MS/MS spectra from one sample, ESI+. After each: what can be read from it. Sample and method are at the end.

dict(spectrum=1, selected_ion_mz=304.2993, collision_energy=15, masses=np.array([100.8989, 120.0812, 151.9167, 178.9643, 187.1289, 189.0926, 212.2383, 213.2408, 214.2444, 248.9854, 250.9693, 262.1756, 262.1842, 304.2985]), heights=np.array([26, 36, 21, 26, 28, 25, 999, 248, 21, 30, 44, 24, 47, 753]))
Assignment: Tentative formulas, best first: C21H38N+ (28% of fragment height). Eluted at 1341 s.

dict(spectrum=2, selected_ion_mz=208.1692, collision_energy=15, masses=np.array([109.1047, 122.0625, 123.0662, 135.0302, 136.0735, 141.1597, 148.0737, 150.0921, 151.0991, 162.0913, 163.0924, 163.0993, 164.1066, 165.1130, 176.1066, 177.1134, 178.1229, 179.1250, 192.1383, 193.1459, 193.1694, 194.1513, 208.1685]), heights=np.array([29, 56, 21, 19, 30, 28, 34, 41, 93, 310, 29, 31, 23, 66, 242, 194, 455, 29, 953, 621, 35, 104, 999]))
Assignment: Ion formula probably C13H22NO+. Eluted at 1362 s.
Chance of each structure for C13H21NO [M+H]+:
  0.13 CC(C)(C)c1ccc(O)c(C(C)(C)C)n1 (in silico)
  0.87 something else

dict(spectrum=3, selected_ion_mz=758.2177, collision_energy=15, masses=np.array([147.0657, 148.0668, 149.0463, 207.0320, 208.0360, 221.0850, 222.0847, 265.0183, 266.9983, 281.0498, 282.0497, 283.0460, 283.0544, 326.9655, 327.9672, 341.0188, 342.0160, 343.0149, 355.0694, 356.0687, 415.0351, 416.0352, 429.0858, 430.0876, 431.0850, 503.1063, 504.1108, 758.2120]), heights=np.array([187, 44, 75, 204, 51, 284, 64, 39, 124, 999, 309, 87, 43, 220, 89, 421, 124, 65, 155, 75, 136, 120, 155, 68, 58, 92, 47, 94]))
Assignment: Fragments with one fitting formula: 149.0463 C6H5N4O+, 147.0657 C6H11O4+. Eluted at 1328 s.

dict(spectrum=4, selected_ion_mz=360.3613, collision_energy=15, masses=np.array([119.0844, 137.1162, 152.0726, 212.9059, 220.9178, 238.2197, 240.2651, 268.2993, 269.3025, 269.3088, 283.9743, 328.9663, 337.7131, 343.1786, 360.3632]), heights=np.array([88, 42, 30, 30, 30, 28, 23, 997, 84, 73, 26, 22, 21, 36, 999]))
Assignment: Tentatively Cetalkonium, CCCCCCCCCCCCCCCC[N+](C)(C)Cc1ccccc1 or a related isomer (C25H46N, [M]+). Likely class: Benzene and substituted derivatives. Eluted at 1331 s.
Chance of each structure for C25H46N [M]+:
  0.56 Cetalkonium, CCCCCCCCCCCCCCCC[N+](C)(C)Cc1ccccc1
  0.03 benzyl-diethyl-tetradecylazanium, CCCCCCCCCCCCCC[N+](CC)(CC)Cc1ccccc1
  0.41 something else

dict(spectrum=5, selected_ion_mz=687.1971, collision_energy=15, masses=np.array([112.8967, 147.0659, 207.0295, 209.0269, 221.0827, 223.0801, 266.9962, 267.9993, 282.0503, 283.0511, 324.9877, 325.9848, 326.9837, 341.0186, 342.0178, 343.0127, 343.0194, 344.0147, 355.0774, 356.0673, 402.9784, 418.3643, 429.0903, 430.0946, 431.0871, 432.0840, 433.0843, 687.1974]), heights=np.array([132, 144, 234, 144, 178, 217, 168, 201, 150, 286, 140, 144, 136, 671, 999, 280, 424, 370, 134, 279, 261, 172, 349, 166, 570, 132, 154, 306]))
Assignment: Tentative formulas, best first: C27H35N4O17+ (92% of fragment height). Eluted at 1372 s.

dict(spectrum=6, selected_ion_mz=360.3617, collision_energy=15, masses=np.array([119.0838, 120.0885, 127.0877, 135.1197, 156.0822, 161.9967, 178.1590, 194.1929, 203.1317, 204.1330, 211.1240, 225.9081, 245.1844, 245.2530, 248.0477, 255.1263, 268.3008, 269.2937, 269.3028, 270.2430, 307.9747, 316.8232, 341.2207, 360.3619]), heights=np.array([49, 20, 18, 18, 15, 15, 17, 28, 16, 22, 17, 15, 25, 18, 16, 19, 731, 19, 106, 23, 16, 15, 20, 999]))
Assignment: Tentatively Cetalkonium, CCCCCCCCCCCCCCCC[N+](C)(C)Cc1ccccc1 or a related isomer (C25H46N, [M]+). Likely class: Benzene and substituted derivatives. Eluted at 1298 s.
Chance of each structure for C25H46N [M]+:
  0.56 Cetalkonium, CCCCCCCCCCCCCCCC[N+](C)(C)Cc1ccccc1
  0.44 something else

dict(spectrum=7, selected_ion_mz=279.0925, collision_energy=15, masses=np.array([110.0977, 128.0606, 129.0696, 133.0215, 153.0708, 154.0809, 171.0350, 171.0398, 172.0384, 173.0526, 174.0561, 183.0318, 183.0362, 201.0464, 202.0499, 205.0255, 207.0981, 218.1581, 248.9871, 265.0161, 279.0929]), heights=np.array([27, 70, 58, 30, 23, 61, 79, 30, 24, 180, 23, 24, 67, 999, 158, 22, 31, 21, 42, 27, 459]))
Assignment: [M+H]+ of C18H15OP; best candidate, uncertain: Triphenylphosphine oxide, O=P(c1ccccc1)(c1ccccc1)c1ccccc1. Likely class: Benzene and substituted derivatives. This scan alone may not settle the call. Eluted at 1367 s.
Chance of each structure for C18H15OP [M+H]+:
  0.70 Triphenylphosphine oxide, O=P(c1ccccc1)(c1ccccc1)c1ccccc1
  0.30 something else

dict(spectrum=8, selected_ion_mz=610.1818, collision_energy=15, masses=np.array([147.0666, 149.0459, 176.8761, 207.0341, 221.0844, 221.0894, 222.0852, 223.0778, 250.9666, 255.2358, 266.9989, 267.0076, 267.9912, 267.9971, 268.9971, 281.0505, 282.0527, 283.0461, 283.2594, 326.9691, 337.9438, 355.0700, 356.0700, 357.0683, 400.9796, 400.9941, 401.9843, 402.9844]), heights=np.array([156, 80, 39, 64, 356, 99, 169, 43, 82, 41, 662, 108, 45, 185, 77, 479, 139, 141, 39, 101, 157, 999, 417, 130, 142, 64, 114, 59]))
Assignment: Fragments with one fitting formula: 149.0459 C6H5N4O+, 147.0666 C7H7N4+. Eluted at 1363 s.

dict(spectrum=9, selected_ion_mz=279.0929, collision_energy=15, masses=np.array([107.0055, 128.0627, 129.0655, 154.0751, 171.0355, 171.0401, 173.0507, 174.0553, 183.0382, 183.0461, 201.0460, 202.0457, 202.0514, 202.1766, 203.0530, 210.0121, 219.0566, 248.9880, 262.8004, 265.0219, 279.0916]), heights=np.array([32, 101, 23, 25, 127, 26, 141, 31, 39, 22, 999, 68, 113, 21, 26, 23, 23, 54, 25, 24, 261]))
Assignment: [M+H]+ of C18H15OP; best candidate, uncertain: Triphenylphosphine oxide, O=P(c1ccccc1)(c1ccccc1)c1ccccc1. Likely class: Benzene and substituted derivatives. This scan alone may not settle the call. Eluted at 1333 s.
Chance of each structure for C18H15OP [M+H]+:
  0.62 Triphenylphosphine oxide, O=P(c1ccccc1)(c1ccccc1)c1ccccc1
  0.38 something else

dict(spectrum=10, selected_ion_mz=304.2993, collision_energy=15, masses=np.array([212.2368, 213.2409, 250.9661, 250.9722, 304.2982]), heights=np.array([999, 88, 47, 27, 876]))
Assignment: Tentative formulas, best first: C21H38N+ (30% of fragment height). Eluted at 1358 s.

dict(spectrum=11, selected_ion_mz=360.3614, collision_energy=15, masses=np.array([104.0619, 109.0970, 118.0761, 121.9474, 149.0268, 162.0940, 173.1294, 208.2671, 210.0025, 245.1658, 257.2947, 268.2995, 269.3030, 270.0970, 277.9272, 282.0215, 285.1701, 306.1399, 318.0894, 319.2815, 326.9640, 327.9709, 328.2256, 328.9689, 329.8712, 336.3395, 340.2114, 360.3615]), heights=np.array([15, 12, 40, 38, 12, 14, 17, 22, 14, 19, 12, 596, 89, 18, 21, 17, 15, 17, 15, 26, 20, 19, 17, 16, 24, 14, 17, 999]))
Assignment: Tentatively Cetalkonium, CCCCCCCCCCCCCCCC[N+](C)(C)Cc1ccccc1 or a related isomer (C25H46N, [M]+). Likely class: Benzene and substituted derivatives. Eluted at 1379 s.
Chance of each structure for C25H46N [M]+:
  0.56 Cetalkonium, CCCCCCCCCCCCCCCC[N+](C)(C)Cc1ccccc1
  0.04 benzyl-diethyl-tetradecylazanium, CCCCCCCCCCCCCC[N+](CC)(CC)Cc1ccccc1
  0.40 something else

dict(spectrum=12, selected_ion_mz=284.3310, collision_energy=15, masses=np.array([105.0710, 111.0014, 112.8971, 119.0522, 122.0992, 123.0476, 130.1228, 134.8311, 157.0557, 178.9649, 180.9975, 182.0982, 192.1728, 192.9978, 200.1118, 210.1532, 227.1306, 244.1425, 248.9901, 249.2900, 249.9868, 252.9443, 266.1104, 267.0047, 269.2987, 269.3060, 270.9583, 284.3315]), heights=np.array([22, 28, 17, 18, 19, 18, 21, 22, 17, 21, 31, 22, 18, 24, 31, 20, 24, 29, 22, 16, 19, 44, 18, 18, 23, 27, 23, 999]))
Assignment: Ion formula probably C19H42N+. This scan alone may not settle the call. Eluted at 1314 s.

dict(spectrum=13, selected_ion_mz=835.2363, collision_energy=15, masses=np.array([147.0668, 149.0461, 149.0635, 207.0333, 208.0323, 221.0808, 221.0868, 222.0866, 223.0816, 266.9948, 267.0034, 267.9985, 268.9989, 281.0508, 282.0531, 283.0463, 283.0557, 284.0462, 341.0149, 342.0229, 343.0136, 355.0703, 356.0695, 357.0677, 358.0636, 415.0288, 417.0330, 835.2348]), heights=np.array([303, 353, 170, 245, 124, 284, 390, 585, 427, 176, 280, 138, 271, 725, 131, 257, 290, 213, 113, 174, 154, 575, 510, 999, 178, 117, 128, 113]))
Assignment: Fragments with one fitting formula: 149.0461 C6H5N4O+, 147.0668 C7H7N4+. Eluted at 1299 s.

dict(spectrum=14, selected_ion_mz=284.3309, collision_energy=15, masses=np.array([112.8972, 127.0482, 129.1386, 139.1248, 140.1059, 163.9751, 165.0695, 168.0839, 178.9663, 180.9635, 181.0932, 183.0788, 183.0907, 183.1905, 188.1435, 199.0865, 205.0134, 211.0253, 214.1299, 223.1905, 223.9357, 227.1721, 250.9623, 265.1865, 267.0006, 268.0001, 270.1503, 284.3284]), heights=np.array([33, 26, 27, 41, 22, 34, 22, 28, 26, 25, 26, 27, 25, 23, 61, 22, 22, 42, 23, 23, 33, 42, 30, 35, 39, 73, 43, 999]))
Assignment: Ion formula probably C19H42N+. This scan alone may not settle the call. Eluted at 1299 s.

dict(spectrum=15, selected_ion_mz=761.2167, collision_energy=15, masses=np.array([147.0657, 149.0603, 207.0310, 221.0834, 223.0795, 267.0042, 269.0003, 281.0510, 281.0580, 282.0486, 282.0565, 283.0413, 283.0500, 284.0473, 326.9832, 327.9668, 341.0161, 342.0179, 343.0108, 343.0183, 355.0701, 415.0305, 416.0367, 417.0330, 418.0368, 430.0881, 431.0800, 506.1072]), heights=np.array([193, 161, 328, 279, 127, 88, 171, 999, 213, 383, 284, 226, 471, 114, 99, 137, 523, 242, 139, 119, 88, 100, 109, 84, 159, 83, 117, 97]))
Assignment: Likely siloxane background ion. This scan alone may not settle the call. The spectrum may be mixed. Eluted at 1350 s.

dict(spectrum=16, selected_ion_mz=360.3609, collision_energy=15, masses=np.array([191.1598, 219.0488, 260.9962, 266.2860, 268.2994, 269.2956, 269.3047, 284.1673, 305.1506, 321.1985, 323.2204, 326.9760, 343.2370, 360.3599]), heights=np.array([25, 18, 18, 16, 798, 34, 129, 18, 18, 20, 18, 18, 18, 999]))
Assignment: Tentative formulas, best first: C25H46N+ (28% of fragment height). Eluted at 1347 s.

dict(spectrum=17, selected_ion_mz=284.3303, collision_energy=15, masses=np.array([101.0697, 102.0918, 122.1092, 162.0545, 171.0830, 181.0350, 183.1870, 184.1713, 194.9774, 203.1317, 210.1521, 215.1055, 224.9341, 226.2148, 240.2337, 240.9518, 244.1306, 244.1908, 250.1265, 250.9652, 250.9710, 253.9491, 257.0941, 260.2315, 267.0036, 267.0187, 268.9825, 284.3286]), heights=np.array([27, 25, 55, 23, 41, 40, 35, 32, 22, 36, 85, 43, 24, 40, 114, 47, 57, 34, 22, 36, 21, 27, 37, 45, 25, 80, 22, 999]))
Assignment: Ion formula probably C19H42N+. Eluted at 1331 s.

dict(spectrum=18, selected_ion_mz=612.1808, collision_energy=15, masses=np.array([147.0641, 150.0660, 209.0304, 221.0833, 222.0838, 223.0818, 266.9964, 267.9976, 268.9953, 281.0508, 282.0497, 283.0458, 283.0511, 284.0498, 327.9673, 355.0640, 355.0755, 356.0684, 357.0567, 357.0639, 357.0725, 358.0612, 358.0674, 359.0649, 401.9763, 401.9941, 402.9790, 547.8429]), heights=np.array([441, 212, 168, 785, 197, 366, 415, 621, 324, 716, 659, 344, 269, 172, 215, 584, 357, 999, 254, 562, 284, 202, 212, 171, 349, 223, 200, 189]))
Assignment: Likely siloxane background ion. This scan alone may not settle the call. Eluted at 1357 s.

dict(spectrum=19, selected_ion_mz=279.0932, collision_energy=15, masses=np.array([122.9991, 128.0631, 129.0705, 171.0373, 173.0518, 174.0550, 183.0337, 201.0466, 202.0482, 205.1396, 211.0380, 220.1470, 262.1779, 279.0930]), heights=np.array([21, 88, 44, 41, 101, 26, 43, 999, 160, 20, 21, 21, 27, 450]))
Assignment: [M+H]+ of C18H15OP; best candidate, uncertain: Triphenylphosphine oxide, O=P(c1ccccc1)(c1ccccc1)c1ccccc1. Likely class: Benzene and substituted derivatives. This scan alone may not settle the call. Eluted at 1301 s.
Chance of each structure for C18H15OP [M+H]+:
  0.54 Triphenylphosphine oxide, O=P(c1ccccc1)(c1ccccc1)c1ccccc1
  0.46 something else

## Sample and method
Instrument: Waters SYNAPT G2-S
